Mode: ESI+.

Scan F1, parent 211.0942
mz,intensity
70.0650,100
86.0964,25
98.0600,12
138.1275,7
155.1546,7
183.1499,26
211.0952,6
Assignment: Fragments with one fitting formula: 70.0650 C4H8N+. Formula: undetermined. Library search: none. RT 8.1 min.

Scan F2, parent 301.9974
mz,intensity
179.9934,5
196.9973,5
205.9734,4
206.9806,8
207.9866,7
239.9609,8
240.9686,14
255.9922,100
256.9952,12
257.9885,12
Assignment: Reads as metal adduct ion. (p = 0.57). RT 10.8 min.

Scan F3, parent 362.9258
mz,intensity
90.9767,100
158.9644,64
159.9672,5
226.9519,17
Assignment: Probably not a sample metabolite as such: salt cluster ion, C5H5O10Na6+. (p = 0.94). RT 22.3 min.

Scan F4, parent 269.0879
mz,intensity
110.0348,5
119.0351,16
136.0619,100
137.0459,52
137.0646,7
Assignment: Ion formula C10H13N4O5+; adduct and structure open. RT 1.5 min.

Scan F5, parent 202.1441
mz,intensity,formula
72.0809,11,C4H10N+ valine immonium
98.0965,54,C6H12N+
116.1076,9,C6H14NO+
142.0867,19,C7H12NO2+
144.1024,100,C7H14NO2+ (*C(C)NC(C(=O)O)C(C)C)
145.1062,8,
Assignment: [M+H]+ of C10H19NO3, probably CC(=O)CC(C)NC(C(=O)O)C(C)C. Class: Carboxylic acids and derivatives. (p = 0.71). RT 2.1 min.
Structure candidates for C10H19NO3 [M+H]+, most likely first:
- CC(=O)CC(C)NC(C(=O)O)C(C)C (71%)
- other (29%)

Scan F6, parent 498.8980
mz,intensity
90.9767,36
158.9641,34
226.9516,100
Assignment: Probably not a sample metabolite as such: salt cluster ion, C7H3O10F6Na6+. (p = 0.96). RT 21.7 min.

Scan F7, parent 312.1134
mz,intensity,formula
115.0542,4,C9H7+
116.0495,3,C8H6N+
140.0498,29,C10H6N+
141.0526,4,
143.0610,2,C9H7N2+
166.0528,2,
167.0606,16,C11H7N2+
168.0448,4,C11H6NO+
168.0651,2,
195.0555,16,C12H7N2O+
196.0585,2,
312.1135,100,C20H14N3O+ (precursor)
Assignment: C20H14N3O+; most likely C20H13N3O as [M+H]+. No structure assigned. (p = 0.86). RT 9.9 min.
Structure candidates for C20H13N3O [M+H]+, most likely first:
- (1H-Indol-3-yl)(9H-pyrido[3,4-b]indol-1-yl)methanone, O=C(c1c[nH]c2ccccc12)c1nccc2c1[nH]c1ccccc12 (18%)
- Marinoquinoline F, O=C(c1c[nH]c2ccccc12)c1nc2ccccc2c2cc[nH]c12 (12%)
- 2-(1H-indole-3-carbonyl)-3-(1H-indol-3-yl)prop-2-enenitrile, N#CC(=Cc1c[nH]c2ccccc12)C(=O)c1c[nH]c2ccccc12 (11%)
- prodeoxyviolacein, O=C1N=C(c2c[nH]c3ccccc23)C=C1c1c[nH]c2ccccc12 (10%)
- other (49%)

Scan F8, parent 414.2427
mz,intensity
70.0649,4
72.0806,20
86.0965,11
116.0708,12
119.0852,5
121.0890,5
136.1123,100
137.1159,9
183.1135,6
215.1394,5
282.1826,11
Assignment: Fragments with one fitting formula: 136.1123 C9H14N+, 116.0708 C5H10NO2+, 86.0965 C5H12N+, 72.0806 C4H10N+. Ranked ion formulas (unconfirmed): C20H36N3O4S+ (score 0.42, explains 94%). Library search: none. RT 7.0 min.

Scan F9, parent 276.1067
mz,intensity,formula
96.0447,18,C5H6NO+
98.0603,8,C5H8NO+
109.0282,6,C6H5O2+
126.0550,14,C6H8NO2+
138.0552,100,C7H8NO2+
139.0587,7,
144.0655,31,C6H10NO3+
168.0656,12,C8H10NO3+
186.0757,7,C8H12NO4+
216.9410,6,
Assignment: [M+H-H2O]+ of C11H19NO8, probably N-Acetylmuramic Acid, CC(=O)NC1C(O)OC(CO)C(O)C1OC(C)C(=O)O. Class: Organooxygen compounds. (p = 0.77). RT 3.5 min.
Structure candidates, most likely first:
- N-Acetylmuramic Acid, CC(=O)NC1C(O)OC(CO)C(O)C1OC(C)C(=O)O as [M+H-H2O]+ (77%)
- CC(O)=NC1C2OCC(O2)C(O)C1OC(C)C(=O)O as [M+H]+ (13%)
- other (10%)

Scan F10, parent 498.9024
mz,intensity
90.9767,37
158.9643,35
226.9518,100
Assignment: Probably not a sample metabolite as such: salt cluster ion, C7H3O10F6Na6+. (p = 0.96). RT 22.1 min.

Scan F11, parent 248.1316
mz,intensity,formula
61.0103,8,C2H5S+
104.0528,21,C4H10NS+
133.0319,21,C5H9O2S+
144.0840,12,C7H14NS+
150.0576,7,C5H12NO2S+
190.0894,100,C8H16NO2S+
191.0927,12,
Assignment: C11H22NO3S+; most likely C11H21NO3S as [M+H]+. No structure assigned. Class: Carboxylic acids and derivatives. (p = 0.81). RT 5.8 min.

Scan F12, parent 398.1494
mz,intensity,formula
134.0458,12,
165.0234,5,C6H5N4S+
182.0500,48,C6H8N5S+
183.0518,4,
248.0956,7,
266.1080,100,C11H16N5OS+
267.1104,12,
398.1516,11,C16H24N5O5S+ (precursor)
Assignment: C16H24N5O5S+; most likely C16H23N5O5S as [M+H]+. No structure assigned. Class: Purine nucleosides. (p = 0.82). RT 9.1 min.
Structure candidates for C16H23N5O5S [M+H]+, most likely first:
- 2-Methylthioribosyl-trans-zeatin, CSc1nc(NCC=C(C)CO)c2ncn(C3OC(CO)C(O)C3O)c2n1 (15%)
- CSc1nc(NC(O)C=C(C)C)c2ncn(C3OC(CO)C(O)C3O)c2n1 (11%)
- other (74%)

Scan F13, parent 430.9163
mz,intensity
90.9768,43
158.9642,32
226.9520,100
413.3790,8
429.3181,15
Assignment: Reads as inorganic or metal-containing ion. (p = 0.80). RT 20.8 min.

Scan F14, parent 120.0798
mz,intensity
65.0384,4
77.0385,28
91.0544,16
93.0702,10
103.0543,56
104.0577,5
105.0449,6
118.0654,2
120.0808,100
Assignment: Losses from the precursor: NH3 to 103.0543. Fragments with one fitting formula: 103.0543 C8H7+, 93.0702 C7H9+, 91.0544 C7H7+, 77.0385 C6H5+, 65.0384 C5H5+. Formula: undetermined. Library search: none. RT 3.3 min.

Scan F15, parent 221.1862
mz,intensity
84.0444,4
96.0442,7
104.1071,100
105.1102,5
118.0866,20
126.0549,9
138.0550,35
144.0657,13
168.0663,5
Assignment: Fragments with one fitting formula: 118.0866 C5H12NO2+, 104.1071 C5H14NO+. Formula: undetermined. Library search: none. RT 1.3 min.

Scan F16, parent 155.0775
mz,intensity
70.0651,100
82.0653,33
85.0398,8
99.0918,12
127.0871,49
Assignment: Fragments with one fitting formula: 99.0918 C5H11N2+, 82.0653 C5H8N+, 70.0651 C4H8N+. Formula: undetermined. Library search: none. RT 2.6 min.

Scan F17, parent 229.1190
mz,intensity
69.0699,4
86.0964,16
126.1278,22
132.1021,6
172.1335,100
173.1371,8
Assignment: Tentative composition C10H17N2O4+. A better scan would help confirm this. Much of the strong signal is not assigned to this ion. RT 6.4 min.

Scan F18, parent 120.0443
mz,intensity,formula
65.0385,27,C5H5+
92.0494,100,C6H6N+
93.0528,8,
120.0444,74,C7H6NO+ (precursor)
Assignment: [M+H-H2O]+ of C7H7NO2, probably 2-Aminobenzoic acid, Nc1ccccc1C(=O)O. (p = 0.74). RT 6.8 min.
Structure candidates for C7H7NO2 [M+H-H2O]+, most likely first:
- 2-Aminobenzoic acid, Nc1ccccc1C(=O)O (74%)
- other (26%)

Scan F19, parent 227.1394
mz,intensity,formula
68.0494,7,C4H6N+
70.0650,4,C4H8N+
72.0446,4,C3H6NO+
86.0601,31,C4H8NO+
86.0962,18,C5H12N+
114.0916,5,C6H12NO+
126.1281,21,C8H16N+
132.1016,9,C6H14NO2+
166.9589,5,
172.1337,100,C9H18NO2+
182.1183,4,C10H16NO2+
199.1447,6,C10H19N2O2+
227.1397,57,C11H19N2O3+ (precursor)
Assignment: [M+H]+ of C11H18N2O3; a weak lead is cyclo(L-Leu-L-4-Hyp), CC(C)CC1NC(=O)C2CC(O)CN2C1=O or something close to it. Class: Carboxylic acids and derivatives. (p = 0.59). RT 6.5 min.
Structure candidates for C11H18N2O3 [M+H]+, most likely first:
- cyclo(L-Leu-L-4-Hyp), CC(C)CC1NC(=O)C2CC(O)CN2C1=O (20%)
- CC(C)CC1NC(=O)C2C(O)CCN2C1=O (10%)
- CC(C)CC1N=C(O)C2CCC(O)N2C1=O (4%)
- CCC(C)C1NC(=O)C2CCC(O)N2C1=O (3%)
- other (63%)

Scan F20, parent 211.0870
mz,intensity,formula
115.0544,15,C9H7+
140.0497,7,C10H6N+
167.0611,4,C11H7N2+
168.0677,5,C11H8N2+•
169.0763,22,C11H9N2+
192.0680,6,C13H8N2+•
193.0759,13,C13H9N2+
211.0872,100,C13H11N2O+ (precursor)
Assignment: [M+H]+ of C13H10N2O; a weak lead is 1-acetyl beta carboline, CC(=O)c1nccc2c1[nH]c1ccccc12 or something close to it. (p = 0.58). RT 12.1 min.
Structure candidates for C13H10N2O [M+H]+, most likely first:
- 1-acetyl beta carboline, CC(=O)c1nccc2c1[nH]c1ccccc12 (48%)
- 1-(1H-perimidin-2-yl)ethanone, CC(=O)C1=Nc2cccc3cccc(c23)N1 (6%)
- 1-(9H-pyrido[3,4-b]indol-4-yl)ethanone, CC(=O)c1cncc2[nH]c3ccccc3c12 (3%)
- other (43%)

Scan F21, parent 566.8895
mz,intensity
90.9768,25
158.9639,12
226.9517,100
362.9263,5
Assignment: Reads as inorganic or metal-containing ion. (p = 0.80). RT 22.1 min.

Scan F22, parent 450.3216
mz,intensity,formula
76.0392,12,C2H6NO2+
81.0697,9,C6H9+
91.0543,7,C7H7+
93.0697,11,C7H9+
95.0854,8,C7H11+
105.0701,10,C8H9+
107.0857,10,C8H11+
119.0858,8,C9H11+
215.1796,11,C16H23+
321.2577,19,C24H33+
339.2685,39,C24H35O+
340.2715,10,
414.3003,100,C26H40NO3+
415.3035,28,
Assignment: [M+H]+ of C26H43NO5: Glycoursodeoxycholic acid, CC(CCC(=O)NCC(=O)O)C1CCC2C3C(O)CC4CC(O)CCC4(C)C3CCC12C, or an isomer much like it. Class: Steroids and steroid derivatives. A better scan would help confirm this. (p = 0.93). RT 13.4 min.
Structure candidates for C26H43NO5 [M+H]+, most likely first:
- Glycoursodeoxycholic acid, CC(CCC(=O)NCC(=O)O)C1CCC2C3C(O)CC4CC(O)CCC4(C)C3CCC12C (36%)
- glycodeoxycholic acid, CC(CCC(=O)NCC(=O)O)C1CCC2C3CCC4CC(O)CCC4(C)C3CC(O)C12C (6%)
- Glycohyodeoxycholic acid, CC(CCC(=O)NCC(=O)O)C1CCC2C3CC(O)C4CC(O)CCC4(C)C3CCC12C (5%)
- other (53%)

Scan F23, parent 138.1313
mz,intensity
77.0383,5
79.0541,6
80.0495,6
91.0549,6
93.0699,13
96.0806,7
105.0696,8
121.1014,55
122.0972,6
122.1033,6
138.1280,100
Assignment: Formula: undetermined. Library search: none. RT 5.5 min.

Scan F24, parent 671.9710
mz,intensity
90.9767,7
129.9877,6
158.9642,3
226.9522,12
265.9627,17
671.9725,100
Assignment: Reads as inorganic or metal-containing ion. (p = 0.80). RT 21.4 min.

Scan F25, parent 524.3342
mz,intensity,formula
70.0646,4,C4H8N+
128.1067,6,C7H14NO+
168.0420,19,C4H11NO4P+
226.0836,27,C7H17NO5P+
299.2581,100,C18H35O3+
300.2616,21,
Assignment: [M+H]+ of C25H50NO8P; a weak lead is CCCCCCCCCCCCCCC(=O)OCC(O)COP(=O)(O)OCCNC(=O)CCCC or something close to it. Class: Glycerophospholipids. (p = 0.65). RT 16.4 min.
Structure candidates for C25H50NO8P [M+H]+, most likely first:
- CCCCCCCCCCCCCCC(=O)OCC(O)COP(=O)(O)OCCNC(=O)CCCC (65%)
- other (35%)

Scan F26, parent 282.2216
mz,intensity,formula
83.0856,1,C6H11+
93.0577,4,C6H7N+•
94.0647,3,C6H8N+
97.1010,1,C7H13+
106.0654,11,C7H8N+
107.0685,1,
119.0727,2,
133.0889,2,
134.0966,29,C9H12N+
135.0997,3,
210.1276,3,C15H16N+
211.1342,2,
282.2220,100,C20H28N+ (precursor)
Assignment: Tentatively N-phenyl-4-(2,4,4-trimethylpentan-2-yl)aniline, CC(C)(C)CC(C)(C)c1ccc(Nc2ccccc2)cc1 (C20H27N, [M+H]+). Class: Benzene and substituted derivatives. (p = 0.54). RT 19.0 min.
Structure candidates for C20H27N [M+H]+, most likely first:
- N-phenyl-4-(2,4,4-trimethylpentan-2-yl)aniline, CC(C)(C)CC(C)(C)c1ccc(Nc2ccccc2)cc1 (54%)
- DBDPA, CC(C)(C)c1ccc(Nc2ccc(C(C)(C)C)cc2)cc1 (10%)
- 4-(2-methylheptan-2-yl)-N-phenylaniline, CCCCCC(C)(C)c1ccc(Nc2ccccc2)cc1 (6%)
- other (30%)

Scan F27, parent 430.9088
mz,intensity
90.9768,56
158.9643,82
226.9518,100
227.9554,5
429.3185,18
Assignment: Reads as inorganic or metal-containing ion. (p = 0.80). RT 22.3 min.

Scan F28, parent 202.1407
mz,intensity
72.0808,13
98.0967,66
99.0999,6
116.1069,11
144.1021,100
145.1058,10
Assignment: Fragments with one fitting formula: 144.1021 C7H14NO2+. Formula: undetermined. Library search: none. RT 2.4 min.

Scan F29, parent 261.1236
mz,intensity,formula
68.0494,28,C4H6N+
70.0650,7,C4H8N+
86.0599,39,C4H8NO+
91.0542,6,C7H7+
103.0542,14,C8H7+
120.0809,100,C8H10N+
121.0840,8,
170.0686,5,
170.0971,6,C12H12N+
187.1231,21,C12H15N2+
215.1179,31,C13H15N2O+
216.1209,4,
233.1288,10,C13H17N2O2+
261.1237,31,C14H17N2O3+ (precursor)
Assignment: [M+H]+ of C14H16N2O3; probably cyclo(-L-Phe-D-6-Hyp), O=C1C(Cc2ccccc2)N=C(O)C2(O)CCCN12 or a near isomer. Class: Carboxylic acids and derivatives. (p = 0.73). RT 7.3 min.
Structure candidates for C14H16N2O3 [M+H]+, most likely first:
- cyclo(Phe-4-Hyp), O=C1C(Cc2ccccc2)N=C(O)C2CC(O)CN12 (30%)
- cyclo(-L-Phe-D-6-Hyp), O=C1C(Cc2ccccc2)N=C(O)C2(O)CCCN12 (22%)
- O=C1NC(Cc2ccccc2)C(=O)N2CCC(O)C12 (8%)
- 3S-hydroxylcyclo(S-Pro-S-Phe), O=C1NC(Cc2ccccc2)C(=O)N2C(O)CCC12 (6%)
- other (34%)

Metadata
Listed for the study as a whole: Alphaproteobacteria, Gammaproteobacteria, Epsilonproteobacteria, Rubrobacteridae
Mass spectrometer: maXis
Extract: acetone extract of biomass
Material: bacterial cells
Method: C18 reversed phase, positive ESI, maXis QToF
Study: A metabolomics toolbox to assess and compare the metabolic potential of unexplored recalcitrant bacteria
